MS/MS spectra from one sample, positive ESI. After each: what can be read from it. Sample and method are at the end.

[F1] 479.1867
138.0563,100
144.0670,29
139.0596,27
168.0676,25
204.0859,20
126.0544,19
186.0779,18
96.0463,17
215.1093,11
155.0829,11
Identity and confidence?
Ion formula probably C19H31N2O12+. Retention time: 0.7 min.
Peaks: 126.0544 C6H8NO2+; 138.0563 C7H8NO2+; 155.0829 C7H11N2O2+; 204.0859 C8H14NO5+

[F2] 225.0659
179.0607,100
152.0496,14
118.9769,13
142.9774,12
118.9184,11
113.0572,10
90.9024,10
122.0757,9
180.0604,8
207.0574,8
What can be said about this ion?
[M+H]+ of C13H8N2O2; best candidate, uncertain: phenazine-1-carboxylic acid, O=C(O)c1cccc2nc3ccccc3nc12. Class: Diazanaphthalenes. This scan alone may not settle the call. Retention time: 3.8 min.
Ranked candidates for C13H8N2O2 [M+H]+: 52% phenazine-1-carboxylic acid, O=C(O)c1cccc2nc3ccccc3nc12; 48% something else
Peaks: 152.0496 C11H6N+; 179.0607 C12H7N2+

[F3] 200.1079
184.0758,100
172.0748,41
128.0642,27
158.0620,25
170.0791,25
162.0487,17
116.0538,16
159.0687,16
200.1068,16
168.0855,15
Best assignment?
Mass differences fit C3H6 to 158.0620. Ranked ion formulas (unconfirmed): C13H14NO+ 0.34. Retention time: 3.9 min.

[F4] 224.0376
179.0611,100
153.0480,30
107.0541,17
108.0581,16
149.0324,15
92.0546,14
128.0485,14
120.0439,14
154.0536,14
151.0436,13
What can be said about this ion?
Ion formula probably C10H10NO3S+. This spectrum alone may not be enough to confirm it. Much of the strong signal is not assigned to this ion. Retention time: 4.4 min.

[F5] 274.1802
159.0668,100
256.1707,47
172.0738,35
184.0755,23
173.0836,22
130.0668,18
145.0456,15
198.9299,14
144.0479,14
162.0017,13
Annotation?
Likely formula C17H23NO2 ([M+H]+, ion C17H24NO2+). Much of the strong signal is not assigned to this ion. Retention time: 4.7 min.

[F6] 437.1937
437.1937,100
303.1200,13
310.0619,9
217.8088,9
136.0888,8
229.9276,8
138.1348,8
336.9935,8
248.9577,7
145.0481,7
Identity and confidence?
Ion formula probably C24H30NaO6+. This scan alone may not settle the call. Retention time: 6.1 min.

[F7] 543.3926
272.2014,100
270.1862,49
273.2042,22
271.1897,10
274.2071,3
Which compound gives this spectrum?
Ion formula probably C36H51N2O2+. Retention time: 6.3 min.
Peaks: 270.1862 C18H24NO+; 272.2014 C18H26NO+

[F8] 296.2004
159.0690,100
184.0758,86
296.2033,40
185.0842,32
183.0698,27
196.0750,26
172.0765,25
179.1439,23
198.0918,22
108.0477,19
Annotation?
Ranked ion formulas (unconfirmed): C20H26NO+ 0.82. If right, neutral C20H25NO, [M+H]+. If C20H26NO+: peaks explained: 198.0918 C13H12NO+, 196.0750 C13H10NO+, 184.0758 C12H10NO+, 179.1439 C12H19O+, 172.0765 C11H10NO+. Retention time: 6.4 min.

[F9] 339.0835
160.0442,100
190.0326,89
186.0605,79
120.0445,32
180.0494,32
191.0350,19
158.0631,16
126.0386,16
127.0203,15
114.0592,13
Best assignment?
The ion is C15H19N2O3S2+. Retention time: 6.5 min.
Peaks: 120.0445 C7H6NO+; 126.0386 C6H8NS+; 127.0203 C6H7OS+; 158.0631 C7H12NOS+; 180.0494 C9H10NOS+; 190.0326 C10H8NOS+

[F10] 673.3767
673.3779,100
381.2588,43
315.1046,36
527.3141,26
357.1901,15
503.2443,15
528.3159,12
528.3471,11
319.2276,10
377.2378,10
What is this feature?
Likely formula C32H58O13 ([M+Na]+, ion C32H58NaO13+). Retention time: 6.9 min.
Ranked candidates for C32H58O13 [M+Na]+: 38% Rha-Rha-C10-C10, CCCCCCCC(CC(=O)O)OC(=O)CC(CCCCCCC)OC1OC(C)C(O)C(O)C1OC1OC(C)C(O)C(O)C1O; 8% CCCCCC(C)C(CC(=O)O)OC(=O)CC(OC1OC(C)C(O)C(O)C1OC1OC(C)C(O)C(O)C1O)C(C)CCCCC; 8% CCCCCCCC(CC(=O)O)OC(=O)CC(CCCCCCC)OC1OC(C)C(O)C(OC2OC(C)C(O)C(O)C2O)C1O; 5% CC1OC(OC2C(OCCCCCCCCCC(=O)OCCCCCCCCCC(=O)O)OC(C)C(O)C2O)C(O)C(O)C1O; 41% something else
Peaks: 315.1046 C12H20NaO8+; 319.2276 C20H31O3+; 381.2588 C20H38NaO5+; 503.2443 C22H40NaO11+; 673.3779 C32H58NaO13+ precursor

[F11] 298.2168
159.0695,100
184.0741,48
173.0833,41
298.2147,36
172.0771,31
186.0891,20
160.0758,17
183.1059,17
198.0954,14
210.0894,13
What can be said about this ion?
No confident match or formula. Retention time: 7.0 min.

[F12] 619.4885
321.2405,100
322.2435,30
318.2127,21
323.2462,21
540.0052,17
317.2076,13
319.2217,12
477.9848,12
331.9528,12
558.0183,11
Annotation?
The ion is C36H68NaO6+. This scan alone may not settle the call. Retention time: 7.2 min.
Peaks: 317.2076 C18H30NaO3+; 319.2217 C18H32NaO3+

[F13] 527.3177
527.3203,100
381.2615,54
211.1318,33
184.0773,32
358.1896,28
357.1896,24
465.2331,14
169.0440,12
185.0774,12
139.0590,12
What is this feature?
Mass differences fit C6H10O4 to 381.2615. Retention time: 7.4 min.

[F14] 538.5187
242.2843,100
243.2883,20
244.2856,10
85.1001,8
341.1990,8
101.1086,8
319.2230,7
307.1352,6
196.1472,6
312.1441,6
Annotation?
Ion formula probably C34H68NO3+. Retention time: 7.4 min.
Peaks: 85.1001 C6H13+; 242.2843 C16H36N+

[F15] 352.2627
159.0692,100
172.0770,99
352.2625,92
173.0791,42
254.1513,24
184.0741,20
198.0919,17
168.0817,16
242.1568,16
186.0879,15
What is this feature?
Ion formula probably C24H34NO+. Retention time: 7.5 min.
Ranked candidates for C24H33NO [M+H]+: 38% 2-pentadeca-6,9-dienyl-1H-quinolin-4-one, CCCCCC=CCC=CCCCCCc1cc(=O)c2ccccc2[nH]1; 6% 1-methyl-2-[(1E,3E)-tetradeca-1,3-dienyl]quinolin-4-one, CCCCCCCCCCC=CC=Cc1cc(=O)c2ccccc2n1C; 5% 2-[(E)-dodec-1-enyl]-1-prop-2-enylquinolin-4-one, C=CCn1c(C=CCCCCCCCCCC)cc(=O)c2ccccc21; 51% something else
Peaks: 168.0817 C12H10N+; 172.0770 C11H10NO+; 198.0919 C13H12NO+; 352.2625 C24H34NO+ precursor

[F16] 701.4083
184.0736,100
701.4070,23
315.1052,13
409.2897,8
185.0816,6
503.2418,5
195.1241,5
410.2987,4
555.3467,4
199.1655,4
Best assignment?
Unassigned. Retention time: 7.6 min.

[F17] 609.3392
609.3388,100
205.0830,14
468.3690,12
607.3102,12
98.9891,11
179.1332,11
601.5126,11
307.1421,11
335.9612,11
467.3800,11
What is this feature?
Ion formula probably C34H50NaO8+. This ion alone may not settle the call. Retention time: 7.9 min.

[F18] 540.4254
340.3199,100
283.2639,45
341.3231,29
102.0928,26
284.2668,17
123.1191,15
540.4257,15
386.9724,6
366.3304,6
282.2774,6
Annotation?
Ion formula probably C31H58NO6+. This scan alone may not settle the call. Retention time: 7.9 min.
Peaks: 282.2774 C18H36NO+; 283.2639 C18H35O2+; 340.3199 C21H42NO2+; 540.4257 C31H58NO6+ precursor

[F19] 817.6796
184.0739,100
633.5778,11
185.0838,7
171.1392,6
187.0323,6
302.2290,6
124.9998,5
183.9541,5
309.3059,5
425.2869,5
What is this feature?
Ion formula probably C46H94N2O7P+. Retention time: 7.9 min.
Peaks: 124.9998 C2H6O4P+; 171.1392 C10H19O2+; 184.0739 C5H15NO4P+

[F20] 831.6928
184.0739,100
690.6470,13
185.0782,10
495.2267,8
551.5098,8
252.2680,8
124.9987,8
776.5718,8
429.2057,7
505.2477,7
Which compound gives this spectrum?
Likely formula C47H92NO7P ([M+NH4]+, ion C47H96N2O7P+). Retention time: 8.1 min.
Peaks: 184.0739 C5H15NO4P+; 252.2680 C17H34N+; 690.6470 C41H89NO4P+

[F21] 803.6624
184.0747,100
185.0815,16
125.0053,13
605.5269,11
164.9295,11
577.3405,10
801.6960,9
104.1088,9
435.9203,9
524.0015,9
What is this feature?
Ion formula probably C45H92N2O7P+. Retention time: 8.1 min.
Peaks: 185.0815 C9H13O4+; 605.5269 C35H74O5P+

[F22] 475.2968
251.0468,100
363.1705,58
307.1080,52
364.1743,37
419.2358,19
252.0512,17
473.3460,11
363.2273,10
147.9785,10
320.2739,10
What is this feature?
Ion formula probably C28H44O4P+. Retention time: 8.2 min.
Ranked candidates for C28H43O4P [M+H]+: 19% CC(C)(C)CC(C)(C)c1ccc(OP(=O)(O)Oc2ccc(C(C)(C)CC(C)(C)C)cc2)cc1; 14% bis(4-tert-butylphenyl) 2-ethylhexyl phosphate, CCCCC(CC)COP(=O)(Oc1ccc(C(C)(C)C)cc1)Oc1ccc(C(C)(C)C)cc1; 7% bis(2,4-ditert-butylphenyl) hydrogen phosphate, CC(C)(C)c1ccc(OP(=O)(O)Oc2ccc(C(C)(C)C)cc2C(C)(C)C)c(C(C)(C)C)c1; 3% bis(4-octylphenyl) hydrogen phosphate, CCCCCCCCc1ccc(OP(=O)(O)Oc2ccc(CCCCCCCC)cc2)cc1; 57% something else
Peaks: 251.0468 C12H12O4P+; 307.1080 C16H20O4P+; 363.1705 C20H28O4P+; 419.2358 C24H36O4P+

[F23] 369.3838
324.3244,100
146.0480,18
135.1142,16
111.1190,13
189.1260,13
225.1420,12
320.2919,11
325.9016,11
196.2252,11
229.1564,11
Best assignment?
Likely formula C23H48N2O ([M+H]+, ion C23H49N2O+). Retention time: 8.4 min.

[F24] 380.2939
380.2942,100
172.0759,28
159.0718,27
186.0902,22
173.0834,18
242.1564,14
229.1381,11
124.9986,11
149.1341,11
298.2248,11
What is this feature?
Ion formula probably C26H38NO+. This scan alone may not settle the call. Retention time: 8.4 min.

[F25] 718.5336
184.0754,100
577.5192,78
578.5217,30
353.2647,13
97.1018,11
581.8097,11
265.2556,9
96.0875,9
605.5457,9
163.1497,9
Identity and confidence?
Ion formula probably C39H77NO8P+. Class: Glycerophospholipids. Retention time: 8.4 min.
Peaks: 97.1018 C7H13+; 184.0754 C12H10NO+; 577.5192 C37H69O4+

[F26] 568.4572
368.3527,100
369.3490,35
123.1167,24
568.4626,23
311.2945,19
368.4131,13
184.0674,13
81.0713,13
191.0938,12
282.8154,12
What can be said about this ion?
Ion formula probably C33H62NO6+. Retention time: 8.5 min.

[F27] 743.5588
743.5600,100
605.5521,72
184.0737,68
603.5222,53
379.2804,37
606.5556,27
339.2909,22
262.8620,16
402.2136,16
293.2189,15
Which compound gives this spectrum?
Unassigned. Retention time: 8.6 min.

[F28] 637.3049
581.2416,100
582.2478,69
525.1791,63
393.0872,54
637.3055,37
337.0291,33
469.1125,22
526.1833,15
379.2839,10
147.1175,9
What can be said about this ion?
Ion formula probably C33H51O8P2+. Retention time: 8.7 min.
Ranked candidates for C33H50O8P2 [M+H]+: 47% CC(C)(C)c1ccc(OP2(=O)OCC3(CO2)COP(=O)(Oc2ccc(C(C)(C)C)cc2C(C)(C)C)OC3)c(C(C)(C)C)c1; 53% something else
Peaks: 147.1175 C11H15+; 379.2839 C23H39O4+; 393.0872 C15H23O8P2+; 525.1791 C25H35O8P2+; 581.2416 C29H43O8P2+; 637.3055 C33H51O8P2+ precursor

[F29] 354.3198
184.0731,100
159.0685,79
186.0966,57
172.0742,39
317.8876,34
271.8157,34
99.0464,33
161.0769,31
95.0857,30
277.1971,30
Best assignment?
Small ions: 95.0857 C7H11+. Retention time: 8.7 min.

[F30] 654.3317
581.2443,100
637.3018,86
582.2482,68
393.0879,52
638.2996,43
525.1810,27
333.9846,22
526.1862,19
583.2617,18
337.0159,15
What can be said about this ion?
Ion formula probably C33H54NO8P2+. This spectrum alone may not be enough to confirm it. Retention time: 8.7 min.
Peaks: 393.0879 C15H23O8P2+; 525.1810 C25H35O8P2+; 581.2443 C29H43O8P2+; 637.3018 C33H51O8P2+; 638.2996 C32H50NO8P2+

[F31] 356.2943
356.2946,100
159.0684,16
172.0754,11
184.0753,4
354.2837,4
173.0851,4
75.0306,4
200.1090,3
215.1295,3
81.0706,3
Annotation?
Ion formula probably C24H38NO+. Retention time: 8.7 min.

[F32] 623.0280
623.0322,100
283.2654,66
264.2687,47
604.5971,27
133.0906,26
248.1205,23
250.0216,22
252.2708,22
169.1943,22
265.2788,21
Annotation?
Small ions: 169.1943 C12H25+. Retention time: 8.8 min.

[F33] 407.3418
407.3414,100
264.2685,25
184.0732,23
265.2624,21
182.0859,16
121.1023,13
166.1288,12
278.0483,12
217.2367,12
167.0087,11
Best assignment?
Small ions: 121.1023 C9H13+. Retention time: 8.8 min.

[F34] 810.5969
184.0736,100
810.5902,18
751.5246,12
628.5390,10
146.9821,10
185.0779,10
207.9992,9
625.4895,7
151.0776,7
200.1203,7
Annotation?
Probably PC 38:4, C46H84NO8P, as [M+H]+. Retention time: 9.1 min.
Peaks: 184.0736 C5H15NO4P+; 207.9992 C5H7NO6P+; 628.5390 C37H75NO4P+; 751.5246 C43H76O8P+

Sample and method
Species named by the depositors: Homo sapiens
MS platform: maXis
Preparation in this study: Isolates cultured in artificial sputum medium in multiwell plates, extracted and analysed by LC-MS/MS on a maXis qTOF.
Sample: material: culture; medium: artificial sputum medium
Data set: CF Strains ASM Media
